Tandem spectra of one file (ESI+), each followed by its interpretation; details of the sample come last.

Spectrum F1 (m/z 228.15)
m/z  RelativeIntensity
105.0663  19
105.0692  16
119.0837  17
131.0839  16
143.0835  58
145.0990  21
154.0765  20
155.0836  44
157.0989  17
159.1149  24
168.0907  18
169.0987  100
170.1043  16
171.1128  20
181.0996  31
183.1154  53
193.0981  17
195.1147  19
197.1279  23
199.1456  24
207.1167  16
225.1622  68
Formula: undetermined. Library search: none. RT 31.5 min.

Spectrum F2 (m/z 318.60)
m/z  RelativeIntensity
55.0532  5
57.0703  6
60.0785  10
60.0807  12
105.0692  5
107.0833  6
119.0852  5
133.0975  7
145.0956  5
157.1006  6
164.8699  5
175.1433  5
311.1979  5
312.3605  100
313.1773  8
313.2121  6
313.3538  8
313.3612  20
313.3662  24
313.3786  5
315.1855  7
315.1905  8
Low-mass fragments fit 60.0807 C3H10N+, 57.0703 C4H9+. Formula: undetermined. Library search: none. RT 31.0 min.

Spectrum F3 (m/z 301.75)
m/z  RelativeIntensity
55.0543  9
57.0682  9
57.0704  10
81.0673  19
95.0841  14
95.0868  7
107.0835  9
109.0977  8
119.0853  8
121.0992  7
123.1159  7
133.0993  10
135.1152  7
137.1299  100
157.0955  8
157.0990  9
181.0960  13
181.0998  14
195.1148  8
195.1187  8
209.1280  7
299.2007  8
Low-mass fragments fit 57.0704 C4H9+, 55.0543 C4H7+. Formula: undetermined. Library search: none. RT 30.8 min.

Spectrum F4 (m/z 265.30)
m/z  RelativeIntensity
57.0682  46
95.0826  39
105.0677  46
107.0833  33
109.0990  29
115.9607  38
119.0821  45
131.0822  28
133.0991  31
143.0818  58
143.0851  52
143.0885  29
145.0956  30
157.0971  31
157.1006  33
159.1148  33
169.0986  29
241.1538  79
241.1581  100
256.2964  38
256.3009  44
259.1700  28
Formula: undetermined. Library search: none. RT 30.9 min.

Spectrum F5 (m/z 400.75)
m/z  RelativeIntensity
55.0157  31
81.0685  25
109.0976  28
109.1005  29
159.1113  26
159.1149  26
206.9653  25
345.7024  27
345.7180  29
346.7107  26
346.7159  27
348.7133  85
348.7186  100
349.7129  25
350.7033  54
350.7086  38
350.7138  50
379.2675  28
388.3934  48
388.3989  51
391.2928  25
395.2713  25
Likely inorganic or metal-containing ion. This scan alone may not settle the call. Confidence 0.78. RT 31.1 min.

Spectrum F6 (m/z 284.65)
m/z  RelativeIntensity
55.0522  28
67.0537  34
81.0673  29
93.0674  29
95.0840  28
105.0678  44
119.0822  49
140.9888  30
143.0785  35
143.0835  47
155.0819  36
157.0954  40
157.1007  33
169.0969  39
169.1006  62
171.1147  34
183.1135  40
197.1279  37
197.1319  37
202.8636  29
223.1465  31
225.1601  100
Likely inorganic or metal-containing ion. This scan alone may not settle the call. Confidence 0.78. RT 31.6 min.

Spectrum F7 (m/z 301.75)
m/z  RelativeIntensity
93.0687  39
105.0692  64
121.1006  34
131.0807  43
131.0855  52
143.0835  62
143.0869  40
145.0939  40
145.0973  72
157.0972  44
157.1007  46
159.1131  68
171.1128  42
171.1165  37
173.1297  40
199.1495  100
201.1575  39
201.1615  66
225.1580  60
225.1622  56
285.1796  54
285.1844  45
Formula: undetermined. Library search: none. RT 31.5 min.

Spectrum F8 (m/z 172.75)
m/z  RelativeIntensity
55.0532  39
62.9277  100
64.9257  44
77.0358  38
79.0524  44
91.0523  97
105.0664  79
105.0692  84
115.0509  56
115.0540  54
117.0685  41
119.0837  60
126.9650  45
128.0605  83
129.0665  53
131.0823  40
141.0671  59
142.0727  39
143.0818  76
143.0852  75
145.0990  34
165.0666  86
Formula: undetermined. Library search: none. RT 31.6 min.

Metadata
Study organism: Water
Preparation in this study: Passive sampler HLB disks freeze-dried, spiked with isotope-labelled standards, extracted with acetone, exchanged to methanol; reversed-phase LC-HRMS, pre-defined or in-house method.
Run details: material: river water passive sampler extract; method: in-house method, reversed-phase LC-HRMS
